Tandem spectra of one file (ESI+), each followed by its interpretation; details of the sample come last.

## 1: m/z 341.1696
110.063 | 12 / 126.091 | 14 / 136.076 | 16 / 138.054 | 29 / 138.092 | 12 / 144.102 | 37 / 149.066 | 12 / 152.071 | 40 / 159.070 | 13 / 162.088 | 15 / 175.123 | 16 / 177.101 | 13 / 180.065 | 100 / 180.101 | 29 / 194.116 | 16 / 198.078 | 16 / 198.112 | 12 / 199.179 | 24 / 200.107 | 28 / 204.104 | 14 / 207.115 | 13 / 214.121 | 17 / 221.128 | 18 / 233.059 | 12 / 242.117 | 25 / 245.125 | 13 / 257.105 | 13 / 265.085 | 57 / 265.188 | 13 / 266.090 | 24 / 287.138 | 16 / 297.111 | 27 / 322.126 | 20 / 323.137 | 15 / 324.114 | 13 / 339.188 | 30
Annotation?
Ion formula probably C16H25N2O6+. RT = 205 s.
Peak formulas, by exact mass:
- 126.091 = C7H12NO+
- 136.076 = C8H10NO+
- 138.054 = C7H8NO2+
- 138.092 = C8H12NO+
- 144.102 = C7H14NO2+
- 152.071 = C8H10NO2+
- 175.123 = C11H15N2+
- 180.065 = C9H10NO3+
- 198.112 = C10H16NO3+
- 200.107 = C13H14NO+
- 221.128 = C12H17N2O2+
- 242.117 = C15H16NO2+ (loss of CH9NO4)
- 257.105 = C15H15NO3+•
- 287.138 = C16H19N2O3+ (loss of 3 H2O)
- 323.137 = C16H21NO6+•

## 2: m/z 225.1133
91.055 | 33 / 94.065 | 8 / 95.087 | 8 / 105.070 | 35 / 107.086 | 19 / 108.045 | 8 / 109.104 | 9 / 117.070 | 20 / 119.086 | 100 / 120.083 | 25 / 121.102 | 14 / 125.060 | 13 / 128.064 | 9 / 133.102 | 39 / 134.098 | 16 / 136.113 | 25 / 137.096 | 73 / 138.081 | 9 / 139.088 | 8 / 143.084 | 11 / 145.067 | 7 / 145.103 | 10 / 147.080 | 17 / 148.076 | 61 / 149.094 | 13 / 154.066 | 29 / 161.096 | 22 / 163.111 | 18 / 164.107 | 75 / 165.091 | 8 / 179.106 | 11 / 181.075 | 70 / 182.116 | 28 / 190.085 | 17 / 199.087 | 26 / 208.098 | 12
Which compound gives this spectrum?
Low-mass fragments fit 137.096 C9H13O+, 125.060 C7H9O2+, 121.102 C9H13+, 119.086 C9H11+, 117.070 C9H9+, 107.086 C8H11+, 105.070 C8H9+, 94.065 C6H8N+, 91.055 C7H7+. Commonly read as 91.055 (benzyl or tropylium), though other structures fit. RT = 205 s

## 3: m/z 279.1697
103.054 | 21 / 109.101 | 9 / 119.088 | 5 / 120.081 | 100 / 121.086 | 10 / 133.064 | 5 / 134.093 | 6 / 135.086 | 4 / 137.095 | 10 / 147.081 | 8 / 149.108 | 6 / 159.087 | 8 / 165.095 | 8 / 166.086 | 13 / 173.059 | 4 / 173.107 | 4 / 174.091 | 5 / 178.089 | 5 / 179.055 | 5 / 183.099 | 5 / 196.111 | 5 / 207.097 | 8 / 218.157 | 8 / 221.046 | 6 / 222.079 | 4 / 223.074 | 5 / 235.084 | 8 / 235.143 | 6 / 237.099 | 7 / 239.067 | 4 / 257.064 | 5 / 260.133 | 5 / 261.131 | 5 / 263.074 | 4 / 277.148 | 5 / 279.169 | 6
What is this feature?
Ion C15H23N2O3+, likely [M+H]+ of C15H22N2O3; structure open. Class: Carboxylic acids and derivatives. RT = 206 s.
Peak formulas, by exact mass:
- 103.054 = C8H7+
- 109.101 = C8H13+
- 120.081 = C8H10N+
- 133.064 = C9H9O+
- 137.095 = C9H13O+
- 147.081 = C10H11O+
- 149.108 = C9H13N2+
- 166.086 = C9H12NO2+
- 173.107 = C11H13N2+
- 174.091 = C11H12NO+
- 196.111 = C14H14N+ (loss of CH9NO3)
- 279.169 = C15H23N2O3+ (precursor)

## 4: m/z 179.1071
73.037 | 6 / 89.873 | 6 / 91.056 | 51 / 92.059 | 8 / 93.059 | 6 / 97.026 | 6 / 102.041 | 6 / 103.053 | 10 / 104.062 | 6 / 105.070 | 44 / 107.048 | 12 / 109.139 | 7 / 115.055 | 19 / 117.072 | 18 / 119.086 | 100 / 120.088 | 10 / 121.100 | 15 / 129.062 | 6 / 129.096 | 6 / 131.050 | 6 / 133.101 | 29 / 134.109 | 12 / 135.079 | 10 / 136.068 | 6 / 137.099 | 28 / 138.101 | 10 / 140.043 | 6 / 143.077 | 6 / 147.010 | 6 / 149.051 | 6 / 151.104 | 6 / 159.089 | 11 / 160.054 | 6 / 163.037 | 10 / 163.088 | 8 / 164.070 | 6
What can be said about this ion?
Ion C11H15O2+, likely [M+H]+ of C11H14O2; structure open. RT = 207 s.
Peak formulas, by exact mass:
- 105.070 = C8H9+ (loss of C3H6O2)
- 107.048 = C7H7O+ (loss of C4H8O)
- 119.086 = C9H11+ (loss of C2H4O2)
- 131.050 = C9H7O+ (loss of C2H8O)
- 133.101 = C10H13+ (loss of CH2O2)
- 134.109 = C10H14+•

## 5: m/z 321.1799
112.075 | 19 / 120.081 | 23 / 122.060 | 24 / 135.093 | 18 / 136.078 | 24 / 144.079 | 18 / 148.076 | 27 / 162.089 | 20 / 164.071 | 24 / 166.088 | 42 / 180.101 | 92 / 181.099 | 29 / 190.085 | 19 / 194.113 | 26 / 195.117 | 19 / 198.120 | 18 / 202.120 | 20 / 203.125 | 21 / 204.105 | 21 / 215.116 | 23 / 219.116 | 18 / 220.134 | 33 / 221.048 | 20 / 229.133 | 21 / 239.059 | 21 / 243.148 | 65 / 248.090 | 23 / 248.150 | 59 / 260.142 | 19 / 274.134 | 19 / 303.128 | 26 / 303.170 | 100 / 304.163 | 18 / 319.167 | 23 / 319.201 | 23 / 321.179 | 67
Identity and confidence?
Ion formula probably C17H25N2O4+. RT = 211 s.
Peak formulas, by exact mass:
- 112.075 = C6H10NO+
- 120.081 = C8H10N+
- 122.060 = C7H8NO+
- 148.076 = C9H10NO+
- 164.071 = C9H10NO2+
- 180.101 = C10H14NO2+
- 190.085 = C11H12NO2+
- 195.117 = C15H15+
- 220.134 = C13H18NO2+
- 229.133 = C14H17N2O+ (loss of C3H8O3)
- 243.148 = C15H19N2O+ (loss of C2H6O3)
- 260.142 = C16H20O3+•
- 303.170 = C17H23N2O3+ (loss of H2O)
- 321.179 = C17H25N2O4+ (precursor)

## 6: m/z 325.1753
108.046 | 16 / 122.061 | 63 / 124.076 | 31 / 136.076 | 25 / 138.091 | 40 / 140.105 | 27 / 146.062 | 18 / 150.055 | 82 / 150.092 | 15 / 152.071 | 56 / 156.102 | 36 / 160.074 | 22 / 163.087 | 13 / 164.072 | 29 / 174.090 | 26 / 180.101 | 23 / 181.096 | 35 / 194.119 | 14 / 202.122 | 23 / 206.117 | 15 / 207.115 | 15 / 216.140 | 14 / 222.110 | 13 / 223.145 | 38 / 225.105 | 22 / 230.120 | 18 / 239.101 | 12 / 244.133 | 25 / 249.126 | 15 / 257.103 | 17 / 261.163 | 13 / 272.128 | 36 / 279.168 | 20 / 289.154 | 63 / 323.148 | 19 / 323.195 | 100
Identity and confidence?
Precursor loses 2 H2O to 289.154. Low-mass fragments fit 156.102 C8H14NO2+, 150.092 C9H12NO+, 136.076 C8H10NO+. Commonly read as 136.076 (tyrosine immonium), though other structures fit. RT = 212 s

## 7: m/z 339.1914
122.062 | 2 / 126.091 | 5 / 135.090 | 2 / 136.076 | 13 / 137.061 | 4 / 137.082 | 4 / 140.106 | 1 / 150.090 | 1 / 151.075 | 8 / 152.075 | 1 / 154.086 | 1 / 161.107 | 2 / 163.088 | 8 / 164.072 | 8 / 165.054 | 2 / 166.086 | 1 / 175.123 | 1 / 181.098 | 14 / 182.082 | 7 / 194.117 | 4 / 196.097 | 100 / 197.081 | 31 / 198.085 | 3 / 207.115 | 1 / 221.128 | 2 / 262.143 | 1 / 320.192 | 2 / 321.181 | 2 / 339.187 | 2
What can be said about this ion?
Low-mass fragments fit 136.076 C8H10NO+. Tentative formulas, best first: C17H27N2O5+ (78% of fragment height). RT = 213 s

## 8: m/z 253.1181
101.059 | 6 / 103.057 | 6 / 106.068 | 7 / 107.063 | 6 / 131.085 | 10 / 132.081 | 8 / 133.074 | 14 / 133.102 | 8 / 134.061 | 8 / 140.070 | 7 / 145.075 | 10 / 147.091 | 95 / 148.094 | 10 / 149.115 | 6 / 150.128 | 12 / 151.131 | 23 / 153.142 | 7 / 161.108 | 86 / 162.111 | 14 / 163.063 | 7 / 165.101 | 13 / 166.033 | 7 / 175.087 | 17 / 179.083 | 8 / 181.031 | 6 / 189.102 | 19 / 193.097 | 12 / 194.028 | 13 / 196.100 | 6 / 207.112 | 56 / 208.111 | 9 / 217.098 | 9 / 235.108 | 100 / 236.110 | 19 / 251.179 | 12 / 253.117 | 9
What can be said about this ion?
[M+H]+ of C12H16N2O4; a weak lead is 3-ethyl-2,5-pyrazinedipropanoic acid, CCc1nc(CCC(=O)O)cnc1CCC(=O)O or something close to it. Class: Diazines. RT = 214 s.
Structure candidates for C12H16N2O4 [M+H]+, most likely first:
- 3-ethyl-2,5-pyrazinedipropanoic acid, CCc1nc(CCC(=O)O)cnc1CCC(=O)O, p=43%
- Cc1nc(CCC(=O)O)c(C)nc1CCC(=O)O, p=11%
- O=C(O)CCCc1cnc(CCCC(=O)O)cn1 (in silico), p=3%
- other, p=43%
Peak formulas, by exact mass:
- 131.085 = C10H11+
- 132.081 = C9H10N+
- 133.102 = C10H13+
- 134.061 = C8H8NO+
- 140.070 = C7H10NO2+
- 145.075 = C9H9N2+
- 147.091 = C9H11N2+
- 150.128 = C10H16N+
- 161.108 = C10H13N2+ (loss of C2H4O4)
- 175.087 = C10H11N2O+ (loss of C2H6O3)
- 189.102 = C11H13N2O+ (loss of CH2O2 + H2O)
- 193.097 = C10H13N2O2+ (loss of C2H4O2)
- 207.112 = C11H15N2O2+ (loss of CH2O2)
- 217.098 = C12H13N2O2+ (loss of 2 H2O)
- 235.108 = C12H15N2O3+ (loss of H2O)
- 253.117 = C12H17N2O4+ (precursor)

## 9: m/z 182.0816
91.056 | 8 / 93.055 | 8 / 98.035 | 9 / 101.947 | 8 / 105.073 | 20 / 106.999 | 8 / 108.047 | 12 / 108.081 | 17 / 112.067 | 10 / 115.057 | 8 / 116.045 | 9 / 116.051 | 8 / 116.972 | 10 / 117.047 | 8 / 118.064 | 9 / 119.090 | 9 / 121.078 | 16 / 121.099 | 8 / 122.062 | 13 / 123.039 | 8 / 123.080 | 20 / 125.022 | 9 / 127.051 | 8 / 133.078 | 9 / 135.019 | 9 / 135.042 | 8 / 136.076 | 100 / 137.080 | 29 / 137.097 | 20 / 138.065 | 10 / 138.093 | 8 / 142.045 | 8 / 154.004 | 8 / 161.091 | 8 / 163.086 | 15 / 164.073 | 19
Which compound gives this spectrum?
Ion formula probably C9H12NO3+. RT = 216 s

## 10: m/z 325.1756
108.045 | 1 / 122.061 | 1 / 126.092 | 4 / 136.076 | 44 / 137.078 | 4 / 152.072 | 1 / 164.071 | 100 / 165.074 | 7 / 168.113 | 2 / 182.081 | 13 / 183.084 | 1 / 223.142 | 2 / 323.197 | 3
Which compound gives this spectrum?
Ion formula probably C16H25N2O5+. This spectrum alone may not be enough to confirm it. RT = 217 s.
Peak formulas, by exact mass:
- 136.076 = C8H10NO+
- 164.071 = C9H10NO2+
- 182.081 = C9H12NO3+

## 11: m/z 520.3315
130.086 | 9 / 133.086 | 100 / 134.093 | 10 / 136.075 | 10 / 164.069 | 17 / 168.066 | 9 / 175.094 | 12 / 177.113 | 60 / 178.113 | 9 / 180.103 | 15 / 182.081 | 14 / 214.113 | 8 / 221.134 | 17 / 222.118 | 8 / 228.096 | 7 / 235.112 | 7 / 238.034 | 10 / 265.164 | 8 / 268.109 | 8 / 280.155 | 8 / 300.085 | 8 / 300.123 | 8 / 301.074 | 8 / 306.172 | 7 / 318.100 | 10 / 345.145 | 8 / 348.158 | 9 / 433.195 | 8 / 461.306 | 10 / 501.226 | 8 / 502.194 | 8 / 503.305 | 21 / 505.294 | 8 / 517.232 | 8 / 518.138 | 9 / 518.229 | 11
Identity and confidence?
Likely undecaethylene glycol, OCCOCCOCCOCCOCCOCCOCCOCCOCCOCCOCCO (C22H46O12, [M+NH4]+). Class: Organooxygen compounds. RT = 219 s.
Structure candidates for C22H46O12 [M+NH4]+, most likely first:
- undecaethylene glycol, OCCOCCOCCOCCOCCOCCOCCOCCOCCOCCOCCO, p=82%
- other, p=18%
Peak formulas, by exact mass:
- 133.086 = C6H13O3+
- 168.066 = C8H10NO3+
- 177.113 = C8H17O4+
- 180.103 = C10H14NO2+
- 182.081 = C9H12NO3+
- 221.134 = C17H17+
- 235.112 = C17H15O+
- 265.164 = C12H25O6+
- 280.155 = C15H22NO4+
- 503.305 = C22H47O12+ (loss of NH3)

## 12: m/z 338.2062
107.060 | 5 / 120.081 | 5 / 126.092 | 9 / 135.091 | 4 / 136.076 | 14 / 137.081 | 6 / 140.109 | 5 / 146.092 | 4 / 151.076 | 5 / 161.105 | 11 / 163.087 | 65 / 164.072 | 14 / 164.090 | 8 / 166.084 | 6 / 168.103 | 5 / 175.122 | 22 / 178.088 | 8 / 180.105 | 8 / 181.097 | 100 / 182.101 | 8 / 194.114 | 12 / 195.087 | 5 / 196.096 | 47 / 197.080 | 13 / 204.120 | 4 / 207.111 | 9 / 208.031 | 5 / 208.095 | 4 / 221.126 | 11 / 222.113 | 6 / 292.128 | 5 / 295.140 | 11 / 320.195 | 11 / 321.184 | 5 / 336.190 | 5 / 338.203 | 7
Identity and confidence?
Ion formula probably C17H28N3O4+. RT = 220 s.
Peak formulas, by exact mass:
- 107.060 = C6H7N2+
- 120.081 = C8H10N+
- 126.092 = C7H12NO+
- 135.091 = C8H11N2+
- 136.076 = C8H10NO+
- 146.092 = C5H12N3O2+
- 151.076 = C9H11O2+
- 163.087 = C9H11N2O+
- 181.097 = C9H13N2O2+
- 194.114 = C6H16N3O4+
- 196.096 = C10H14NO3+
- 197.080 = C10H13O4+
- 222.113 = C12H16NO3+

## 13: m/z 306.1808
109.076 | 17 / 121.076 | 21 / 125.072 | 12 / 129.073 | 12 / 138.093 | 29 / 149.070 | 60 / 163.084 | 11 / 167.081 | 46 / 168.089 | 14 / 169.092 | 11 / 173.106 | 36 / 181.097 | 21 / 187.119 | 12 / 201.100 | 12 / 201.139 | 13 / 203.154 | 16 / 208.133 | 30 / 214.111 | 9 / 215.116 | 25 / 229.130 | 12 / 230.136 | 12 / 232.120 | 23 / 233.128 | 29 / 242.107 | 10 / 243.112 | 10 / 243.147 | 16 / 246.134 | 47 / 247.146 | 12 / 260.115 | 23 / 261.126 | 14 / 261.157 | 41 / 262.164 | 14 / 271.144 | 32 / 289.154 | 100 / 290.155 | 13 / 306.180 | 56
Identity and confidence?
Ion formula probably C16H24N3O3+. This scan alone may not settle the call. RT = 221 s.
Structure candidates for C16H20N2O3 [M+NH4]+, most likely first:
- 2-[2-[2-(2-aminophenoxy)ethoxy]ethoxy]aniline, Nc1ccccc1OCCOCCOc1ccccc1N, p=10%
- other, p=90%
Peak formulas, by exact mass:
- 109.076 = C6H9N2+
- 121.076 = C7H9N2+
- 125.072 = C6H9N2O+
- 149.070 = C8H9N2O+
- 167.081 = C8H11N2O2+
- 168.089 = C8H12N2O2+•
- 173.106 = C11H13N2+
- 181.097 = C9H13N2O2+
- 201.139 = C13H17N2+
- 203.154 = C13H19N2+
- 208.133 = C12H18NO2+ (loss of C4H6N2O)
- 232.120 = C13H16N2O2+•
- 233.128 = C13H17N2O2+ (loss of C3H7NO)
- 243.112 = C14H15N2O2+ (loss of C2H9NO)
- 260.115 = C14H16N2O3+•
- 271.144 = C16H19N2O2+ (loss of H2O + NH3)
- 289.154 = C16H21N2O3+ (loss of NH3)
- 306.180 = C16H24N3O3+ (precursor)

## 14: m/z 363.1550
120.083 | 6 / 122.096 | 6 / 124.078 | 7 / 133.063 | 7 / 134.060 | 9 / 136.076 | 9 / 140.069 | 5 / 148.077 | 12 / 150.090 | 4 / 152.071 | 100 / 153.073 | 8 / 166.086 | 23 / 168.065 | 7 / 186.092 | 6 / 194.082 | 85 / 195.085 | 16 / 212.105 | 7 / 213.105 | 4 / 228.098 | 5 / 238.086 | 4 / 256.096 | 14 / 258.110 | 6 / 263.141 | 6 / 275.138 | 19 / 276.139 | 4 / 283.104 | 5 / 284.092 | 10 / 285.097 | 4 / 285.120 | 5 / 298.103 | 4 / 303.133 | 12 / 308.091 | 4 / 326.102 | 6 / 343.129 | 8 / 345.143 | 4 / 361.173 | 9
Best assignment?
Ion C18H23N2O6+, likely [M+H]+ of C18H22N2O6; structure open. RT = 225 s.
Peak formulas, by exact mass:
- 122.096 = C8H12N+
- 134.060 = C8H8NO+
- 136.076 = C8H10NO+
- 152.071 = C8H10NO2+
- 166.086 = C9H12NO2+
- 168.065 = C8H10NO3+
- 186.092 = C12H12NO+
- 194.082 = C10H12NO3+
- 238.086 = C15H12NO2+
- 256.096 = C15H14NO3+
- 275.138 = C15H19N2O3+ (loss of C3H4O3)
- 284.092 = C16H14NO4+ (loss of C2H9NO2)
- 303.133 = C16H19N2O4+ (loss of C2H4O2)
- 345.143 = C18H21N2O5+ (loss of H2O)

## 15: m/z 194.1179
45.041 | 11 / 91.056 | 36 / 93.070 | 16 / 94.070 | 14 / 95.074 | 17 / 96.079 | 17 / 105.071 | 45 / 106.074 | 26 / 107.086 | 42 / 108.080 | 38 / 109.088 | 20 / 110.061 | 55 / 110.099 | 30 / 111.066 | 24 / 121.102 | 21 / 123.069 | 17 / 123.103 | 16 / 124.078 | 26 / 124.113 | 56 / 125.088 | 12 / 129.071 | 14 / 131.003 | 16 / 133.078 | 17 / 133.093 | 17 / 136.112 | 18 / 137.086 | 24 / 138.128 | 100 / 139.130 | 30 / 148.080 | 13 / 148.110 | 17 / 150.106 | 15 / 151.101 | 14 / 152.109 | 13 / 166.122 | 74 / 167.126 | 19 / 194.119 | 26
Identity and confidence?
Ion formula probably C11H16NO2+. RT = 226 s

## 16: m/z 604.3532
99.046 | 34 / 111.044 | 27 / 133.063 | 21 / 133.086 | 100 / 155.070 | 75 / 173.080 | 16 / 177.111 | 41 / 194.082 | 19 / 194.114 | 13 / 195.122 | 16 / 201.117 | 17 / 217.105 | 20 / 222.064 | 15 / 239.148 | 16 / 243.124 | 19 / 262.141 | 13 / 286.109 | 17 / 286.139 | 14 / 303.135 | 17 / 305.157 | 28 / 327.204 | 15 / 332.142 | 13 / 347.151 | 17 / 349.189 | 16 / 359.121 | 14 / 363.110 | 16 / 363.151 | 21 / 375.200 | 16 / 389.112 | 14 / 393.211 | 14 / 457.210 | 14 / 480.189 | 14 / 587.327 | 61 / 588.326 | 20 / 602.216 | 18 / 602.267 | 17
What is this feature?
Ion formula probably C26H54NO14+. This scan alone may not settle the call. RT = 226 s.
Peak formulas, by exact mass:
- 111.044 = C6H7O2+
- 133.086 = C6H13O3+
- 155.070 = C8H11O3+
- 173.080 = C8H13O4+
- 177.111 = C8H17O4+
- 194.082 = C10H12NO3+
- 195.122 = C8H19O5+
- 239.148 = C10H23O6+
- 243.124 = C12H19O5+
- 286.109 = C16H16NO4+
- 327.204 = C17H29NO5+•
- 363.151 = C12H27O12+
- 587.327 = C26H51O14+ (loss of NH3)
- 588.326 = C25H50NO14+ (loss of CH4)

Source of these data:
Organism or sample type: Homo sapiens
Instrument: maXis
This injection: material: gastrointestinal mucosal biopsy or stool; method: aqueous extract, maXis
Title: Human dataset
